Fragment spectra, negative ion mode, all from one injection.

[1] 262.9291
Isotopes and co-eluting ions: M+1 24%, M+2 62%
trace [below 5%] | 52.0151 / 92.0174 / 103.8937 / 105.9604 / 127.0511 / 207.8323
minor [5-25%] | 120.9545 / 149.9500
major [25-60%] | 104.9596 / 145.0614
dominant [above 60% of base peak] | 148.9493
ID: Reads as inorganic or metal-containing ion. RT 41 s. CE 35.

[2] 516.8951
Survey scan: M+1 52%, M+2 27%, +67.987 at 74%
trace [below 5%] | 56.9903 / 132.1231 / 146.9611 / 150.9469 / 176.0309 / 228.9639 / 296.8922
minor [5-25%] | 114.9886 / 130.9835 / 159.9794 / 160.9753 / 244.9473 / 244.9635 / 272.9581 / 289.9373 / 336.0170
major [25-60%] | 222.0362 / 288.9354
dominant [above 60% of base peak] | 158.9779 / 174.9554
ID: Reads as inorganic or metal-containing ion. RT 41 s. CE 35.

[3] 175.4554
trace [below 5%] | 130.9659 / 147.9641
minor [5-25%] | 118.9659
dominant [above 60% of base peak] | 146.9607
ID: Reads as inorganic or metal-containing ion. RT 41 s. CE 35.

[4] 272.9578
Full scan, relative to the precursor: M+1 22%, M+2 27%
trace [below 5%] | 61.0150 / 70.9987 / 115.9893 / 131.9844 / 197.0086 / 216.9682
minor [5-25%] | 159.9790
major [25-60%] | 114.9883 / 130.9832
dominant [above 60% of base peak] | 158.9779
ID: Reads as inorganic or metal-containing ion. RT 42 s. CE 35.

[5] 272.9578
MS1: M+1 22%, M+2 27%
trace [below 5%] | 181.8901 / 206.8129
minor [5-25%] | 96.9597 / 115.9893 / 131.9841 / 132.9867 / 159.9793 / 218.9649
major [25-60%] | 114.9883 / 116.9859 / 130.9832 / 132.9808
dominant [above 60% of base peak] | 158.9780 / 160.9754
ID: Reads as inorganic or metal-containing ion. RT 42 s. CE 35.

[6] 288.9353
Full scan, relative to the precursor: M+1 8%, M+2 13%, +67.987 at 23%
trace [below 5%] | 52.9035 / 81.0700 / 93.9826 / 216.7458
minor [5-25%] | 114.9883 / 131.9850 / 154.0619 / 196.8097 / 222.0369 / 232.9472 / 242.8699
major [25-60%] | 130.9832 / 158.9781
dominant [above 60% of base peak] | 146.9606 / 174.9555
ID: Reads as inorganic or metal-containing ion. RT 42 s. CE 35.

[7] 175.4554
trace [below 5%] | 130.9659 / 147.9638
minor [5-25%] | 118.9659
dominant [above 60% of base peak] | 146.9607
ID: Reads as inorganic or metal-containing ion. RT 42 s. CE 35.

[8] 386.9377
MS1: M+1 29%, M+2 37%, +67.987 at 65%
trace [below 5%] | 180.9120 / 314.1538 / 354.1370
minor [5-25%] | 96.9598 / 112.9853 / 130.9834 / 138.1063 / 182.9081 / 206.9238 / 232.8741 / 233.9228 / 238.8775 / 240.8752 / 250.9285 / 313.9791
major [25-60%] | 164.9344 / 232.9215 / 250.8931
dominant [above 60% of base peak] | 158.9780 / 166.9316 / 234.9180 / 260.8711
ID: Reads as inorganic or metal-containing ion. RT 42 s. CE 35.

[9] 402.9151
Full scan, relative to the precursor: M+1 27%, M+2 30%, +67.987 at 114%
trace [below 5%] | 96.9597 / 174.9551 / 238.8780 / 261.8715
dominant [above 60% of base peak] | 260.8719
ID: Reads as inorganic or metal-containing ion. RT 42 s. CE 35.

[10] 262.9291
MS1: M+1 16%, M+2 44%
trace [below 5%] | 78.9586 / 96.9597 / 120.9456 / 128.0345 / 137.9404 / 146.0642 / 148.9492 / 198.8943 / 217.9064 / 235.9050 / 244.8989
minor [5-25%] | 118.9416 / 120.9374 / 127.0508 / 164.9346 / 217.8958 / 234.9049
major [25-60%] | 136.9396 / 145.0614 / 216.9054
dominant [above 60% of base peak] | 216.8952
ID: Reads as inorganic or metal-containing ion. RT 42 s. CE 35.

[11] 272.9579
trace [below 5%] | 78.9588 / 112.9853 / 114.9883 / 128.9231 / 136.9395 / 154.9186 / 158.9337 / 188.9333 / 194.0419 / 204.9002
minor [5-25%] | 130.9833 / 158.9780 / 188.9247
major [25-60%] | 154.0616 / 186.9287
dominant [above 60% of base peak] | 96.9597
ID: Reads as inorganic or metal-containing ion. RT 43 s. CE 35.

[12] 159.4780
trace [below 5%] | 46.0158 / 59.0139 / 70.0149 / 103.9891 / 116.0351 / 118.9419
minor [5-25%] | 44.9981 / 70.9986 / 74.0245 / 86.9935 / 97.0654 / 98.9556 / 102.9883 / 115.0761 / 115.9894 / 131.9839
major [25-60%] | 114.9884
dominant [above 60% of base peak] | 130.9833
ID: Unknown. RT 43 s. CE 35.

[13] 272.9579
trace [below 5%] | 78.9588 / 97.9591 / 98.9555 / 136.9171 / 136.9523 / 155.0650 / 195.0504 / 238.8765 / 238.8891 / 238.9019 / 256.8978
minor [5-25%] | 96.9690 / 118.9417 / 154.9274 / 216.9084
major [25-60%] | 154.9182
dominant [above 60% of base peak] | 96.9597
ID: Reads as inorganic or metal-containing ion. RT 43 s. CE 35.

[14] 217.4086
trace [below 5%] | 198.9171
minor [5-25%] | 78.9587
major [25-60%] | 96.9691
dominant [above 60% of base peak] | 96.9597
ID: Reads as inorganic or metal-containing ion. RT 44 s. CE 35.

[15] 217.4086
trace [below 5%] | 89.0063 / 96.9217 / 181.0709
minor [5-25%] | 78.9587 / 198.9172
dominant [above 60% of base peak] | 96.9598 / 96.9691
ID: Reads as inorganic or metal-containing ion. RT 45 s. CE 35.

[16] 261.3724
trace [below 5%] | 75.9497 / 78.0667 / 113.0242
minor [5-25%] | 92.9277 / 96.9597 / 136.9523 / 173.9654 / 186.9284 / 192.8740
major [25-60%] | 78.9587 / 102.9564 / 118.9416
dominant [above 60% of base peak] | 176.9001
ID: Reads as inorganic or metal-containing ion. RT 45 s. CE 35.

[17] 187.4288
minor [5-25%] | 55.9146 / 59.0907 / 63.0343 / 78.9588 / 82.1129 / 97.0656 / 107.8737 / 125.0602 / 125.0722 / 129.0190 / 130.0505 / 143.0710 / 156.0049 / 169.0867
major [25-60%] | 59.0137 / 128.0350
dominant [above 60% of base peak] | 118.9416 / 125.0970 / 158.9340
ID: Not annotated. RT 45 s. CE 35.

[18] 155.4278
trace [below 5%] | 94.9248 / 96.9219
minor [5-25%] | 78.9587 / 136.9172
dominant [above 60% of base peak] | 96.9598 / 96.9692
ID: Reads as inorganic or metal-containing ion. RT 46 s. CE 35.

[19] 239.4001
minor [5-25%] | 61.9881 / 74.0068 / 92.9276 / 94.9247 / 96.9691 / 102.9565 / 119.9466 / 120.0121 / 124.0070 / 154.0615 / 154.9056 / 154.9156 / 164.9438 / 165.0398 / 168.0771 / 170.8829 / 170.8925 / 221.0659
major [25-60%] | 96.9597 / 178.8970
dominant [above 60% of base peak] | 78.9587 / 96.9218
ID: Unknown. RT 46 s. CE 35.

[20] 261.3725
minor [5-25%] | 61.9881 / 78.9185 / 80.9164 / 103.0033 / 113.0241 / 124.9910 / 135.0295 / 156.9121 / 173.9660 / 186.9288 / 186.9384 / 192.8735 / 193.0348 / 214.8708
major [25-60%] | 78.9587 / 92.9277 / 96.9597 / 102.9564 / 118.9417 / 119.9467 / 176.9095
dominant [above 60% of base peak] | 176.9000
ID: Reads as inorganic or metal-containing ion. This scan alone may not settle the call. RT 46 s. CE 35.

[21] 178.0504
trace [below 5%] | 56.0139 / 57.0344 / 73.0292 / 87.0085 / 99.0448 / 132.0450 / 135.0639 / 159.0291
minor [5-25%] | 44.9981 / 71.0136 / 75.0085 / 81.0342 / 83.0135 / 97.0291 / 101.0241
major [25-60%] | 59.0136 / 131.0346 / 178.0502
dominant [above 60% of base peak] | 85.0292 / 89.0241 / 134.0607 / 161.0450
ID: Mass differences fit CO2 to 134.0607. By mass alone: 85.0292 C4H5O2-, 71.0136 C3H3O2-, 59.0136 C2H3O2-. RT 46 s. CE 35.

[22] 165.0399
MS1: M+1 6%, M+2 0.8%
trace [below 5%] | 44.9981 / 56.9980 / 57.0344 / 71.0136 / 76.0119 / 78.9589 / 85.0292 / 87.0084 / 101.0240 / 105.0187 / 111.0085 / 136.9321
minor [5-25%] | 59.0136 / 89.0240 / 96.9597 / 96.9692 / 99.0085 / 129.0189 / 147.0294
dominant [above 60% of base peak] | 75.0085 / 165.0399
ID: [M-H]- of C5H10O6, probably Xylonic acid, O=C(O)C(O)C(O)C(O)CO. RT 47 s. CE 35.
Structure candidates for C5H10O6 [M-H]-, most likely first: Xylonic acid, O=C(O)C(O)C(O)C(O)CO 77%; something else 23%

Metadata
Mass spectrometer: Thermo Orbitrap Exploris 480
Run type: pooled QC
Sample: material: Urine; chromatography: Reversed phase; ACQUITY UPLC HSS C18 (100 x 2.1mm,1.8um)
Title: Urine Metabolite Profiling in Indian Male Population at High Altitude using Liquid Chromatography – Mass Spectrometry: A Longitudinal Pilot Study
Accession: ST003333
